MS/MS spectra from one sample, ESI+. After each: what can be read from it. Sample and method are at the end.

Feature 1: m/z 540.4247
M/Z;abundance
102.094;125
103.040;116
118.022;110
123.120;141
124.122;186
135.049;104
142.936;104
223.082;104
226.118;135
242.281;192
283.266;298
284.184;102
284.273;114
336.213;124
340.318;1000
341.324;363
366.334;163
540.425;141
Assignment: Best ion formula, uncertain: C31H58NO6+. Eluted at 7.8 min.

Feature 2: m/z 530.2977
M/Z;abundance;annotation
67.095;137;
110.075;140;
120.082;187;
127.088;146;C6H11N2O+
155.014;128;
155.079;131;
176.205;135;
192.076;126;C9H10N3O2+
200.154;146;
229.155;1000;C11H21N2O3+
230.156;200;
235.110;169;
302.149;207;C16H20N3O3+
312.141;146;
376.217;135;C15H30N5O6+ (C12H10 lost)
379.208;124;
401.039;135;
410.207;149;C23H28N3O4+ (C4H12N2O2 lost)
Assignment: Best ion formula, uncertain: C27H40N5O6+. This scan alone may not settle the call. Confidence 0.79. Eluted at 3.9 min.
Candidates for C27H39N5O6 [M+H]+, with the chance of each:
- CCC(C)C(NC(=O)C1CCCN1C(=O)C(Cc1ccccc1)NC(=O)C1CCCN1C(=O)CN)C(=O)O: 0.13
- CC(C)CC(NC(=O)C1CCCN1C(=O)C(Cc1ccccc1)NC(=O)C1CCCN1C(=O)CN)C(=O)O: 0.08
- CC=C(NC(=O)C(C)N)C(=O)NC(Cc1ccccc1)C(=O)N1CCCC1C(=O)NC(CC(C)C)C(=O)O (in silico): 0.03
- not listed: 0.76

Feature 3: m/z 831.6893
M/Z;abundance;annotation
86.098;102;
157.123;77;C9H17O2+
175.135;65;
184.074;1000;
192.842;100;
232.978;135;
256.961;77;
264.270;109;C18H34N+
272.114;75;
317.087;75;
415.263;72;
473.270;67;
482.207;82;
690.642;92;C44H84NO4+ (C3H12NO3P lost)
691.702;73;
696.489;66;
727.098;77;
816.559;69;
Assignment: Best ion formula, uncertain: C47H96N2O7P+. This scan alone may not settle the call. Confidence 0.71. Eluted at 7.9 min.

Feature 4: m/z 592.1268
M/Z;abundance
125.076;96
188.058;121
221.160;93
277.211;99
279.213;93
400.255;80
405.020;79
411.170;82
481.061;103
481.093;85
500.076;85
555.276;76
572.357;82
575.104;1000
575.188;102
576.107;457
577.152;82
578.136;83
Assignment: Ranked ion formulas (unconfirmed): C24H30BrF3N3O6+ 0.45; C22H29FN3O11P2+ 0.14. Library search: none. Eluted at 7.9 min.

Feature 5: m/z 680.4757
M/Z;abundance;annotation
137.108;209;
152.059;184;
283.287;181;
292.301;174;C20H38N+
315.260;184;
348.176;184;C26H22N+
439.204;352;C26H32O4P+
495.259;277;
497.271;168;
534.434;181;
551.334;274;
552.322;312;C33H47NO4P+ (C9H20 lost)
568.161;168;
607.392;1000;C38H56O4P+ (C4H11N lost)
632.422;199;C40H59NO3P+ (C2H8O lost)
663.458;427;C42H64O4P+ (NH3 lost)
664.451;193;C41H63NO4P+ (CH4 lost)
677.404;287;
Assignment: Best ion formula, uncertain: C42H67NO4P+. This scan alone may not settle the call. Confidence 0.81. Eluted at 8.9 min.

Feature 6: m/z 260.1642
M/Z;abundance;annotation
118.065;61;C8H8N+ (C8H14O2 lost)
130.085;79;
133.050;55;
146.059;236;C9H8NO+ (C7H14O lost)
147.070;253;
148.074;109;
158.053;65;
162.058;56;
174.933;89;
175.064;1000;
176.069;154;
177.073;86;
186.057;78;
188.070;383;C11H10NO2+ (C5H12 lost)
189.088;80;
190.085;68;C11H12NO2+ (C5H10 lost)
202.085;126;C12H12NO2+ (C4H10 lost)
260.164;343;C16H22NO2+ (precursor)
Assignment: C16H22NO2+; most likely C16H21NO2 as [M+H]+. No structure assigned. This scan alone may not settle the call. Confidence 0.91. Eluted at 8.1 min.
Candidates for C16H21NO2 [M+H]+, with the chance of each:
- 2-heptyl-3-hydroxy-4(1H)-Quinolone, CCCCCCCc1nc2ccccc2c(O)c1O: 0.37
- not listed: 0.63

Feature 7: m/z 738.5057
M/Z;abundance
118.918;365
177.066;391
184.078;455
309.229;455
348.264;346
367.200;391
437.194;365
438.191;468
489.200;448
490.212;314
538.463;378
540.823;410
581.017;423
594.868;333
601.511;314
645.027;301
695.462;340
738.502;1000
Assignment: Best ion formula, uncertain: C41H73NO8P+. Eluted at 6.2 min.

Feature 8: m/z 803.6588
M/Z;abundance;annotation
80.928;81;
111.116;95;C8H15+
124.998;114;C4HN2O3+
127.008;90;
146.981;79;
184.074;1000;
185.077;238;
189.021;78;
253.247;92;
265.262;90;C17H33N2+
274.088;78;
370.161;97;
377.286;97;C27H37O+
409.205;98;
536.278;98;
563.196;87;
621.565;84;
784.697;107;
Assignment: C45H92N2O7P+; most likely C45H91N2O7P as [M+H]+. No structure assigned. This scan alone may not settle the call. Confidence 0.72. Eluted at 8.1 min.

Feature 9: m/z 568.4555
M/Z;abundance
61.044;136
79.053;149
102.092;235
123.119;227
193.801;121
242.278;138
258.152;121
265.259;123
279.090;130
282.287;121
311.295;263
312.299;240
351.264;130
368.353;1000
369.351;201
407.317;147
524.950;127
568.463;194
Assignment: Best ion formula, uncertain: C33H62NO6+. This scan alone may not settle the call. Eluted at 8.5 min.

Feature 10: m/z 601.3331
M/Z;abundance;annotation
77.046;127;
95.086;74;C7H11+
98.985;85;H4O4P+
99.119;71;
137.134;82;C10H17+
143.122;66;
144.079;68;
155.010;182;C3H8O5P+
173.020;68;C3H10O6P+
220.994;68;C6H5O9+
255.991;70;
268.298;80;
311.116;81;
335.072;108;C9H20O11P+
341.306;1000;C21H41O3+
342.311;205;
421.267;111;
505.281;76;C21H46O11P+ (C6H8O lost)
Assignment: Probably LPI 18:0, C27H53O12P, as [M+H]+. Confidence 0.74. Eluted at 7.1 min.

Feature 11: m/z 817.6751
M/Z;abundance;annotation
86.098;120;
87.067;77;
91.867;86;
121.097;80;C4H13N2O2+
183.970;78;
184.074;1000;C5H15NO4P+
185.078;191;
249.161;98;
302.160;78;
325.106;78;
433.137;101;
465.231;81;
526.181;86;
633.570;86;
637.315;83;
725.553;75;
799.647;89;
815.685;78;
Assignment: Best ion formula, uncertain: C46H94N2O7P+. This scan alone may not settle the call. Confidence 0.79. Eluted at 7.5 min.

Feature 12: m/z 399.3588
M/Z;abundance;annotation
109.099;65;
125.131;55;C9H17+
127.073;56;
131.002;51;
146.103;63;
171.030;130;
210.109;71;
216.072;64;
249.111;53;
267.156;51;
284.195;55;
290.987;61;
296.295;1000;C19H38NO+ (C4H9NO2 lost)
296.688;74;
297.297;176;
298.301;75;
301.214;49;
395.189;51;
Assignment: C23H47N2O3+; most likely C23H46N2O3 as [M+H]+. No structure assigned. Confidence 0.90. Eluted at 6.7 min.
Candidates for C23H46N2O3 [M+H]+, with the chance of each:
- pendecamaine, CCCCCCCCCCCCCCCC(=O)NCCC[N+](C)(C)CC(=O)[O-]: 0.50
- not listed: 0.50

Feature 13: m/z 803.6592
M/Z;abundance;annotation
115.084;134;
138.055;150;C7H8NO2+
157.068;110;
184.074;1000;C5H15NO4P+
242.096;113;
264.266;120;
276.850;124;
337.030;108;
337.191;110;
397.152;143;
397.366;134;C25H49O3+
433.166;120;
563.522;136;
574.800;122;
601.077;120;
662.624;129;C39H85NO4P+ (C6H7NO3 lost)
689.662;110;C42H90O4P+ (C3H2N2O3 lost)
803.653;122;
Assignment: Tentatively the lipid SM 40:1;O3 (C45H91N2O7P, [M+H]+). This scan alone may not settle the call. Confidence 0.53. Eluted at 7.5 min.

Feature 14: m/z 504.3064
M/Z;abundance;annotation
120.964;94;
122.075;127;
145.995;96;
164.009;89;C2H8NNaO4P+
176.996;177;
180.904;87;
195.007;234;
320.200;85;C15H31NO4P+ (C8H17NaO3 lost)
341.305;366;C21H41O3+ (C2H7NNaO4P lost)
342.311;135;
381.292;87;
440.149;99;
443.257;181;C21H41NaO6P+ (C2H7NO lost)
460.714;87;
461.261;1000;C21H43NaO7P+ (C2H5N lost)
462.269;227;
485.347;96;
504.304;182;C23H48NNaO7P+ (precursor)
Assignment: Tentatively the lipid LPE 18:0 (C23H48NO7P, [M+Na]+). Confidence 0.59. Eluted at 7.4 min.

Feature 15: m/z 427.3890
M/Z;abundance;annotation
52.908;44;
95.087;49;
96.091;45;
97.101;53;C7H13+
123.118;51;
129.015;40;
165.164;50;C12H21+
179.181;37;
214.972;42;
225.151;43;
260.248;43;
268.275;38;
316.002;39;
319.062;41;
324.326;1000;C21H42NO+ (C4H9NO2 lost)
324.381;106;
325.329;182;
326.333;48;
Assignment: C25H51N2O3+; most likely C25H50N2O3 as [M+H]+. No structure assigned. Class: Carboxylic acids and derivatives. Confidence 0.90. Eluted at 7.4 min.
Candidates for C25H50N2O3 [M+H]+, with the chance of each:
- carboxymethyl-dimethyl-[3-(octadecanoylamino)propyl]azanium, CCCCCCCCCCCCCCCCCC(=O)NCCC[N+](C)(C)CC(=O)[O-]: 0.38
- CC(C)CCCCCCCCCCCCCCC(=O)NCCC[N+](C)(C)CC(=O)[O-]: 0.06
- not listed: 0.56

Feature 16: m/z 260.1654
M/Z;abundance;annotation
85.938;118;
93.058;122;
128.063;129;
130.071;114;
132.056;124;
133.049;166;
146.060;149;C9H8NO+ (C7H14O lost)
147.069;268;
148.080;118;
149.114;125;
159.064;113;
175.004;125;
175.063;1000;
176.065;172;
186.054;118;
188.071;581;C11H10NO2+ (C5H12 lost)
202.086;127;C12H12NO2+ (C4H10 lost)
260.164;554;C16H22NO2+ (precursor)
Assignment: [M+H]+ of C16H21NO2; best candidate, uncertain: 2-heptyl-3-hydroxy-4(1H)-Quinolone, CCCCCCCc1nc2ccccc2c(O)c1O. Class: Quinolines and derivatives. Confidence 0.56. Eluted at 7.5 min.
Candidates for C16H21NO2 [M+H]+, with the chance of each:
- 2-heptyl-3-hydroxy-4(1H)-Quinolone, CCCCCCCc1nc2ccccc2c(O)c1O: 0.56
- not listed: 0.44

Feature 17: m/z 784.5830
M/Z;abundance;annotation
117.076;96;
125.002;68;
146.980;73;
184.074;1000;
185.082;159;C9H13O4+
195.007;70;
243.204;73;
258.823;71;
371.183;68;
423.993;75;
520.949;77;
542.534;85;C37H68NO+
597.478;77;
666.495;74;
667.487;71;C42H68O4P+ (C2H15NO4 lost)
687.623;68;
690.834;94;
781.556;71;
Assignment: C44H83NO8P+; most likely C44H82NO8P as [M+H]+. No structure assigned. Class: Glycerophospholipids. Confidence 0.87. Eluted at 8.2 min.

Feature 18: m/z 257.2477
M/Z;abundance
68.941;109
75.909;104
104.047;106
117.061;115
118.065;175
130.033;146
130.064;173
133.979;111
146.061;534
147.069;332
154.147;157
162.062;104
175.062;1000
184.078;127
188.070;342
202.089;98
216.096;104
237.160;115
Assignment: Best ion formula, uncertain: C16H33O2+. Some main peaks are unassigned, so the spectrum may be mixed. Eluted at 8.9 min.

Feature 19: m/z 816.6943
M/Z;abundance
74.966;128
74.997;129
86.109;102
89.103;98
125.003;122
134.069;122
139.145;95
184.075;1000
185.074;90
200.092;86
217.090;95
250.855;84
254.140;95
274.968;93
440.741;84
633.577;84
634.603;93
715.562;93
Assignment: Best ion formula, uncertain: C46H95N3O6P+. Confidence 0.57. Eluted at 7.6 min.

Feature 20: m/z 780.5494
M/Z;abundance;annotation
86.100;72;
184.073;1000;C5H15NO4P+
222.092;92;C15H12NO+
242.278;58;
270.020;59;
315.218;63;C17H31O5+
316.772;57;
385.274;58;
466.243;66;
495.710;62;
525.310;59;
543.506;76;
560.412;67;
597.485;112;
598.488;65;
721.478;97;C41H70O8P+ (C3H9N lost)
777.558;59;
780.543;118;
Assignment: Probably PC 36:5, C44H78NO8P, as [M+H]+. Confidence 0.74. Eluted at 8.8 min.

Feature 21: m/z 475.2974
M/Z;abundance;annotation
89.065;154;
110.025;139;
121.012;101;
121.029;119;
147.119;208;
153.065;131;
251.047;711;
252.050;186;
301.145;113;
307.062;127;
307.109;1000;C16H20O4P+ (C12H24 lost)
308.109;216;
360.756;101;
363.173;469;C20H28O4P+ (C8H16 lost)
364.178;200;
386.895;133;
389.189;101;C22H30O4P+ (C6H14 lost)
419.219;127;
Assignment: Best ion formula, uncertain: C28H44O4P+. Class: Organic phosphoric acids and derivatives. Confidence 0.76. Eluted at 8.2 min.
Candidates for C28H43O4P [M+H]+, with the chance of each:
- CC(C)(C)CC(C)(C)c1ccc(OP(=O)(O)Oc2ccc(C(C)(C)CC(C)(C)C)cc2)cc1: 0.29
- bis(4-tert-butylphenyl) 2-ethylhexyl phosphate, CCCCC(CC)COP(=O)(Oc1ccc(C(C)(C)C)cc1)Oc1ccc(C(C)(C)C)cc1: 0.19
- bis(2,4-ditert-butylphenyl) hydrogen phosphate, CC(C)(C)c1ccc(OP(=O)(O)Oc2ccc(C(C)(C)C)cc2C(C)(C)C)c(C(C)(C)C)c1: 0.10
- bis(4-octylphenyl) hydrogen phosphate, CCCCCCCCc1ccc(OP(=O)(O)Oc2ccc(CCCCCCCC)cc2)cc1: 0.04
- not listed: 0.38

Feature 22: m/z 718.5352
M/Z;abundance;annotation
151.145;177;
184.074;748;C5H15NO4P+
193.157;180;
240.243;336;
245.226;183;C18H29+
246.133;209;C11H20NO5+
248.249;304;
265.263;197;
311.263;212;
340.289;177;
551.507;183;
575.501;1000;C37H67O4+ (C2H10NO4P lost)
576.505;328;
577.523;843;C37H69O4+ (C2H8NO4P lost)
578.523;684;C33H73NO4P+ (C6H4O4 lost)
579.465;188;
579.517;200;
663.441;307;
Assignment: Best ion formula, uncertain: C39H77NO8P+. Confidence 0.74. Eluted at 8.2 min.

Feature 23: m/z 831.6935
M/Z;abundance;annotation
87.043;56;C4H7O2+
126.000;54;
182.088;65;
184.075;1000;C12H10NO+
184.187;54;
185.075;132;
186.086;58;
190.976;56;C5H4O6P+
256.950;53;
283.013;58;
339.297;58;
366.387;55;
416.281;61;C25H38NO4+
652.602;54;C44H78NO2+ (C3H18NO5P lost)
689.648;108;
774.531;59;
828.361;54;
831.701;76;C47H96N2O7P+ (precursor)
Assignment: Best ion formula, uncertain: C47H96N2O7P+. Eluted at 8.6 min.

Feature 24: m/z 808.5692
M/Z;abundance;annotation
145.050;70;C6H9O4+
184.073;1000;C5H15NO4P+
184.110;107;C6H19NO3P+
185.012;73;
185.076;248;
242.281;87;
256.828;97;
283.816;79;
289.037;79;
417.331;73;
512.779;73;
576.487;92;
659.224;76;
666.491;128;
689.362;79;
690.461;73;
720.248;89;
724.062;92;
Assignment: [M+H]+ of C42H82NO11P; a weak lead is CCCCCCCCCCCCCCCC(=O)OCC(COP(=O)([O-])OCC[N+](C)(C)C)OC(=O)CCCCCCCC1OOC(CCCCCCCC)O1 or something close to it. Class: Glycerophospholipids. Confidence 0.69. Eluted at 7.8 min.
Candidates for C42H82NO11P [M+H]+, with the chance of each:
- CCCCCCCCCCCCCCCC(=O)OCC(COP(=O)([O-])OCC[N+](C)(C)C)OC(=O)CCCCCCCC1OOC(CCCCCCCC)O1: 0.69
- not listed: 0.31

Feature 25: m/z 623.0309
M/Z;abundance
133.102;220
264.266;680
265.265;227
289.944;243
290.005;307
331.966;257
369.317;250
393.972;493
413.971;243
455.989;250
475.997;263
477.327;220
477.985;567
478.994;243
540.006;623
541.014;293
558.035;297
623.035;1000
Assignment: Fragments with one fitting formula: 133.102 C10H13+. No formula scored well. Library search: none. Eluted at 8.9 min.

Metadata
Organism listed for the study: Homo sapiens
MS platform: maXis
Preparation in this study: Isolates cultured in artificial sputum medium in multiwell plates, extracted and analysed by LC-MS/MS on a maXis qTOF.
Medium: artificial sputum medium
Material: culture
Dataset: CF Strains ASM Media
